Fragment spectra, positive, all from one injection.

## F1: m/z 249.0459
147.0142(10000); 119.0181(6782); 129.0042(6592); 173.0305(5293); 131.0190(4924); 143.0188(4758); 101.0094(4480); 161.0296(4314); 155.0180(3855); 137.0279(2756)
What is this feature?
No confident match or formula. tR 14 s.

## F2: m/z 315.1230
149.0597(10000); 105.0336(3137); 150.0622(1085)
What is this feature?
Tentatively Diethylene glycol dibenzoate, O=C(OCCOCCOC(=O)c1ccccc1)c1ccccc1 (C18H18O5, [M+H]+). tR 34 s.
Fragment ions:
- m/z 105.0336 C7H5O+
- m/z 149.0597 C9H9O2+ loss of C9H10O3
Structure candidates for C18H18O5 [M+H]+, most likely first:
- Diethylene glycol dibenzoate, O=C(OCCOCCOC(=O)c1ccccc1)c1ccccc1 (0.56)
- none of these (0.44)

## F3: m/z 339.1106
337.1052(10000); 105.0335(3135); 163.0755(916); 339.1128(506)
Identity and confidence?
Tentatively Diethylene glycol dibenzoate, O=C(OCCOCCOC(=O)c1ccccc1)c1ccccc1 (C18H18O5, [M+Na]+). The selected precursor is its M+2 isotope peak. tR 84 s.

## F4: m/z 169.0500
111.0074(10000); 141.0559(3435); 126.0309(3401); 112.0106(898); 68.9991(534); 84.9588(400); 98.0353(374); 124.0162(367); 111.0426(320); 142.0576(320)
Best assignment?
Tentatively 2,6-Dimethoxyquinone, COC1=CC(=O)C=C(OC)C1=O (C8H8O4, [M+H]+). Class: Organooxygen compounds. tR 107 s.
Fragment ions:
- m/z 68.9991 C3HO2+ loss of C5H8O2
- m/z 111.0074 C5H3O3+ loss of C3H6O
- m/z 141.0559 C7H9O3+ loss of CO
Structure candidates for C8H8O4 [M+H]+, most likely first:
- 2,6-Dimethoxyquinone, COC1=CC(=O)C=C(OC)C1=O (0.60)
- 2,5-Dimethoxy-1,4-benzoquinone, COC1=CC(=O)C(OC)=CC1=O (0.14)
- 4,5-dimethoxycyclohexa-3,5-diene-1,2-dione, COC1=CC(=O)C(=O)C=C1OC (0.05)
- 3,5-dimethoxycyclohexa-3,5-diene-1,2-dione, COC1=CC(=O)C(=O)C(OC)=C1 (0.04)
- none of these (0.17)

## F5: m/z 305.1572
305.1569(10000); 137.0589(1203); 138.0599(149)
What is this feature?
[M+Na]+ of C12H26O7, probably Hexaethylene glycol, OCCOCCOCCOCCOCCOCCO. Another ion of the same compound would help confirm this. tR 124 s.

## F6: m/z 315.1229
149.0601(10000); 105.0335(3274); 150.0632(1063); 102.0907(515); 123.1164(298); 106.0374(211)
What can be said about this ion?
Tentatively Diethylene glycol dibenzoate, O=C(OCCOCCOC(=O)c1ccccc1)c1ccccc1 (C18H18O5, [M+H]+). tR 142 s.
Fragment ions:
- m/z 105.0335 C7H5O+
- m/z 149.0601 C9H9O2+ loss of C9H10O3
Structure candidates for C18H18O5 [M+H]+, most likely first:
- Diethylene glycol dibenzoate, O=C(OCCOCCOC(=O)c1ccccc1)c1ccccc1 (0.56)
- none of these (0.44)

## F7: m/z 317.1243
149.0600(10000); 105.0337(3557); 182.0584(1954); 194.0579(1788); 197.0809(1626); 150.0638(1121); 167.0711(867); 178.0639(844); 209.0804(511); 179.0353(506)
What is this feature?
C14H21O8+; most likely C14H20O8 as [M+H]+. No structure assigned. A better scan would help confirm this. tR 150 s.
Fragment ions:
- m/z 105.0337 C7H5O+
- m/z 149.0600 C9H9O2+ loss of C5H12O6
- m/z 167.0711 C9H11O3+ loss of C5H10O5
- m/z 197.0809 C10H13O4+ loss of C4H8O4
- m/z 209.0804 C11H13O4+ loss of C3H8O4

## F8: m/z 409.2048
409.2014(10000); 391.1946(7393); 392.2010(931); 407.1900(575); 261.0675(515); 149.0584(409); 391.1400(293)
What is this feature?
Precursor loses H2O to 391.1946. Ranked ion formulas (unconfirmed): C23H26FN4O2+, score 0.76; C26H25N4O+, score 0.13. If right, neutral C23H25FN4O2, [M+H]+. If C23H26FN4O2+: fragment formulas: 391.1946 C23H24FN4O+, 261.0675 C16H9N2O2+. tR 162 s.

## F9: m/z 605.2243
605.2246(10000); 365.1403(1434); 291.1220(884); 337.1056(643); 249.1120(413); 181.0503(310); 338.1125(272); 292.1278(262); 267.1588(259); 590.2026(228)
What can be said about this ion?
Best ion formula, uncertain: C28H38NaO13+. tR 188 s.
Fragment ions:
- m/z 181.0503 C9H9O4+
- m/z 337.1056 C18H18NaO5+
- m/z 605.2246 C28H38NaO13+ precursor
Structure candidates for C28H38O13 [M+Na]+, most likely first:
- Lyoniresinol 9'-glucoside, COc1cc(C2c3c(cc(OC)c(O)c3OC)CC(CO)C2COC2OC(CO)C(O)C(O)C2O)cc(OC)c1O (0.21)
- none of these (0.79)

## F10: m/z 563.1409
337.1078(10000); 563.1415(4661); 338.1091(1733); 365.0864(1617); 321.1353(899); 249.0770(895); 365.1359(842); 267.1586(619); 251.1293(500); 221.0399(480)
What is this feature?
Tentatively COc1cc(C(=O)OCC2OC(OC(=O)c3cc(OC)c(O)c(OC)c3)C(O)C(O)C2O)cc(OC)c1O or a related isomer (C24H28O14, [M+Na]+). Class: Tannins. tR 190 s.
Fragment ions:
- m/z 249.0770 C13H13O5+
- m/z 251.1293 C14H19O4+
- m/z 321.1353 C17H21O6+
- m/z 563.1415 C24H28NaO14+ precursor
Structure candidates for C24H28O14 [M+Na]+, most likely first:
- COc1cc(C(=O)OCC2OC(OC(=O)c3cc(OC)c(O)c(OC)c3)C(O)C(O)C2O)cc(OC)c1O (0.34)
- COc1cc(C(=O)OCC2OC(Oc3c(OC)cc(C(=O)O)cc3OC)C(O)C(O)C2O)cc(OC)c1O (0.31)
- none of these (0.35)

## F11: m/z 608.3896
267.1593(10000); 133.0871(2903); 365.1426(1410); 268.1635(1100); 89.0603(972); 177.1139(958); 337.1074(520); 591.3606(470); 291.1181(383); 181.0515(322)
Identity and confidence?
Tentatively HO-PEG13-OH, OCCOCCOCCOCCOCCOCCOCCOCCOCCOCCOCCOCCOCCO (C26H54O14, [M+NH4]+). Class: Organooxygen compounds. tR 204 s.
Fragment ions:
- m/z 89.0603 C4H9O2+
- m/z 133.0871 C6H13O3+
- m/z 177.1139 C8H17O4+
- m/z 267.1593 C15H23O4+
- m/z 591.3606 C26H55O14+ loss of NH3
Structure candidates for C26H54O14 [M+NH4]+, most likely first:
- HO-PEG13-OH, OCCOCCOCCOCCOCCOCCOCCOCCOCCOCCOCCOCCOCCO (0.69)
- none of these (0.31)

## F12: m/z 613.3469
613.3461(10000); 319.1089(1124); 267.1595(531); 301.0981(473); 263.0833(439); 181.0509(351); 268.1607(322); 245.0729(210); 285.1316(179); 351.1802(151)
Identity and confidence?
Best ion formula, uncertain: C26H54NaO14+. Another ion of the same compound would help confirm this. tR 205 s.

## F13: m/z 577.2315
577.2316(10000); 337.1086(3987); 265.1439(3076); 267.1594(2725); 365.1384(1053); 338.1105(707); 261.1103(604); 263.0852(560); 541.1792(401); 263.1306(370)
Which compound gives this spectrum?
Tentatively Ssioriside, COc1cc(CC(CO)C(COC2OCC(O)C(O)C2O)Cc2cc(OC)c(O)c(OC)c2)cc(OC)c1O or a related isomer (C27H38O12, [M+Na]+). Another ion of the same compound would help confirm this. tR 209 s.
Fragment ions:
- m/z 263.1306 C15H19O4+
- m/z 577.2316 C27H38NaO12+ precursor

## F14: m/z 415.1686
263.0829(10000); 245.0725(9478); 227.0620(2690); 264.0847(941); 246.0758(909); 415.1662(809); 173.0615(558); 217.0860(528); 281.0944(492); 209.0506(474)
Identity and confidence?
Ranked ion formulas (unconfirmed): C22H27N2O4S+, score 0.42. tR 211 s.

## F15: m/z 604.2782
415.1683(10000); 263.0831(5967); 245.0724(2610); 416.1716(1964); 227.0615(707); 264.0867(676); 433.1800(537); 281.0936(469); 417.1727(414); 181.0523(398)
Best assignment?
C30H39N5NaO7+; most likely C30H39N5O7 as [M+Na]+. No structure assigned. Another ion of the same compound would help confirm this. tR 212 s.

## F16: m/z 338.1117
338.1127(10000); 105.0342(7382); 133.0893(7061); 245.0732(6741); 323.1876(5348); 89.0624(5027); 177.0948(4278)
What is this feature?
Best ion formula, uncertain: C12H20NO10+. Possibly formed in the source. tR 213 s.
Fragment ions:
- m/z 105.0342 C7H5O+
- m/z 338.1127 C12H20NO10+ precursor

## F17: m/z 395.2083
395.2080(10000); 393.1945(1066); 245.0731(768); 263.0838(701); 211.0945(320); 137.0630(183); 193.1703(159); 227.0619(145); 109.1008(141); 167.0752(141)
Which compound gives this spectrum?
The ion is C19H32NaO7+. Another ion of the same compound would help confirm this. tR 214 s.

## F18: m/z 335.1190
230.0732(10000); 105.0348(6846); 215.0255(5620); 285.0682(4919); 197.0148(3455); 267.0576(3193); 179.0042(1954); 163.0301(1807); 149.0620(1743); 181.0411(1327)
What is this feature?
Precursor loses C5H8 to 267.0576. Ranked ion formulas (unconfirmed): C15H19N4O3S+, score 0.12. tR 222 s.

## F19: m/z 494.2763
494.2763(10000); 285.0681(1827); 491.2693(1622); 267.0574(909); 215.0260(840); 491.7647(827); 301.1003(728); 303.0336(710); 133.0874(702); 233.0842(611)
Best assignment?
Best ion formula, uncertain: C24H41NNaO8+. Another ion of the same compound would help confirm this. tR 232 s.

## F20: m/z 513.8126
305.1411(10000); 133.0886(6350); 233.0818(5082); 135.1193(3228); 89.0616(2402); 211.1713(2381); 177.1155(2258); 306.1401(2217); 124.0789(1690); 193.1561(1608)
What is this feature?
Fragments with one fitting formula: 89.0616 C4H9O2+. Commonly read as 89.0616 (polyethylene glycol unit), though other structures fit. tR 236 s.

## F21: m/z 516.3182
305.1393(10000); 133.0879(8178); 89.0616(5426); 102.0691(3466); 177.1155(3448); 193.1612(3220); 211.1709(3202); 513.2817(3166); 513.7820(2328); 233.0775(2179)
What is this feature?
Best ion formula, uncertain: C26H46NO9+. A better scan would help confirm this. tR 237 s.
Fragment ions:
- m/z 89.0616 C4H9O2+
- m/z 133.0879 C6H13O3+
- m/z 193.1612 C13H21O+
- m/z 211.1709 C13H23O2+

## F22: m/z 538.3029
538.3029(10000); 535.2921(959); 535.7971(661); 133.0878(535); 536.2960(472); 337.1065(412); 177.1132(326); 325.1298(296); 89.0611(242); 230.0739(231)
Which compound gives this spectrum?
Best ion formula, uncertain: C26H45NNaO9+. Another ion of the same compound would help confirm this. tR 237 s.

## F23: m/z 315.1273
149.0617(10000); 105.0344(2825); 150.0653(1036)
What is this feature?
Likely Diethylene glycol dibenzoate, O=C(OCCOCCOC(=O)c1ccccc1)c1ccccc1 or a close isomer (C18H18O5, [M+H]+). tR 238 s.
Fragment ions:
- m/z 105.0344 C7H5O+
- m/z 149.0617 C9H9O2+ loss of C9H10O3
Structure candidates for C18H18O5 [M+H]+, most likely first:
- Diethylene glycol dibenzoate, O=C(OCCOCCOC(=O)c1ccccc1)c1ccccc1 (0.48)
- none of these (0.52)

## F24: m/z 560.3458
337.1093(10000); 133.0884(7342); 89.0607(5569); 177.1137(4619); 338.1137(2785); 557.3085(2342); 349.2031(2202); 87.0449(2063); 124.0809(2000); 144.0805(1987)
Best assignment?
Fragments with one fitting formula: 89.0607 C4H9O2+, 87.0449 C4H7O2+. Commonly read as 89.0607 (polyethylene glycol unit), though other structures fit. tR 242 s.

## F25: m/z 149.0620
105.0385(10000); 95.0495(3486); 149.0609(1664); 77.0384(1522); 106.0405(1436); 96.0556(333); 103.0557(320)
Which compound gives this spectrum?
Ranked ion formulas (unconfirmed): C6H13O2S+, score 0.47. tR 243 s.

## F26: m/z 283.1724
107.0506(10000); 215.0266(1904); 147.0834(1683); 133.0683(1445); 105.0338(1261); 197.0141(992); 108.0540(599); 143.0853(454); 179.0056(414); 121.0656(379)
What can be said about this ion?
Best ion formula, uncertain: C19H23O2+. A better scan would help confirm this. tR 245 s.
Fragment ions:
- m/z 105.0338 C7H5O+ loss of C12H18O
- m/z 107.0506 C7H7O+ loss of C12H16O
- m/z 143.0853 C11H11+ loss of C8H12O2

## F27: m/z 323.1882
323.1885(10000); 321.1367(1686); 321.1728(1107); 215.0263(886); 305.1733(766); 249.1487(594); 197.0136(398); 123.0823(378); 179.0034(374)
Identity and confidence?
Best ion formula, uncertain: C18H27O5+. A better scan would help confirm this. tR 247 s.

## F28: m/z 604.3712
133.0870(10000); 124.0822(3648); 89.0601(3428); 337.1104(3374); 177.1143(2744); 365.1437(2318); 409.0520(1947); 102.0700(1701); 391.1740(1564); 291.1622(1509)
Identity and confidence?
Fragments with one fitting formula: 89.0601 C4H9O2+. Commonly read as 89.0601 (polyethylene glycol unit), though other structures fit. tR 247 s.

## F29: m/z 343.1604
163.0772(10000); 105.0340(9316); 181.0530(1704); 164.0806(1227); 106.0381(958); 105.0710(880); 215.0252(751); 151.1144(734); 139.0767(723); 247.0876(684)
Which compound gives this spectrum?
Best ion formula, uncertain: C18H20FN4O2+. A better scan would help confirm this. tR 255 s.
Fragment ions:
- m/z 139.0767 C8H11O2+
- m/z 163.0772 C10H11O2+ loss of C8H9FN4

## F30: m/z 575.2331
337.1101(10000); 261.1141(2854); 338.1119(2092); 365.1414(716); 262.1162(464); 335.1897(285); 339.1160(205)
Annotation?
Best ion formula, uncertain: C31H36NaO9+. A better scan would help confirm this. tR 266 s.
Fragment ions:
- m/z 261.1141 C15H17O4+
- m/z 337.1101 C20H17O5+
- m/z 365.1414 C22H21O5+

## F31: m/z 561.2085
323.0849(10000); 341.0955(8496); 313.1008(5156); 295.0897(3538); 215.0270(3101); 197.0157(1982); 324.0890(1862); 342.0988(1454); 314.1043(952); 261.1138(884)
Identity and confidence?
Ranked ion formulas (unconfirmed): C27H33N2O11+, score 0.34. tR 275 s.

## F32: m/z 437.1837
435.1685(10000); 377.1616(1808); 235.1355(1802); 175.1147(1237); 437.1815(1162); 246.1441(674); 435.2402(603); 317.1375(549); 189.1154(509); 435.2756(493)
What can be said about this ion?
Best ion formula, uncertain: C20H30NaO9+. A better scan would help confirm this. Much of the strong signal is not assigned to this ion. tR 287 s.

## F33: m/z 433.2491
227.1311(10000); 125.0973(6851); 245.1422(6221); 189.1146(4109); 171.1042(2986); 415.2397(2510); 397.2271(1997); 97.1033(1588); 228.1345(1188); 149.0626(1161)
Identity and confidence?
Best ion formula, uncertain: C21H37O9+. A better scan would help confirm this. Much of the strong signal is not assigned to this ion. tR 290 s.

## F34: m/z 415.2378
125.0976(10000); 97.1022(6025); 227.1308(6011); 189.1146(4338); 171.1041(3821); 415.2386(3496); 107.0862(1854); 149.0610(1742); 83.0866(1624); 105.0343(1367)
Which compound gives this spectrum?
Best ion formula, uncertain: C21H35O8+. tR 292 s.
Fragment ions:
- m/z 83.0866 C6H11+
- m/z 97.1022 C7H13+
- m/z 105.0343 C7H5O+
- m/z 107.0862 C8H11+
- m/z 125.0976 C8H13O+
- m/z 149.0610 C9H9O2+
- m/z 189.1146 C9H17O4+
- m/z 227.1308 C12H19O4+ loss of C9H16O4

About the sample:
Organism or sample type: Homo sapiens
Mass spectrometer: maXis
Study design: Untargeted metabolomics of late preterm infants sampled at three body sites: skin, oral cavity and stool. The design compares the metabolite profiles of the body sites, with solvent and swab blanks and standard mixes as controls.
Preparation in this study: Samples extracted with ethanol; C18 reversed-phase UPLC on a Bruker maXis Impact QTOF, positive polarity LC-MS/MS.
Material: skin swab
Clinical group: healthy late preterm infant
Method: C18 RP-UPLC maXis Impact positive mode
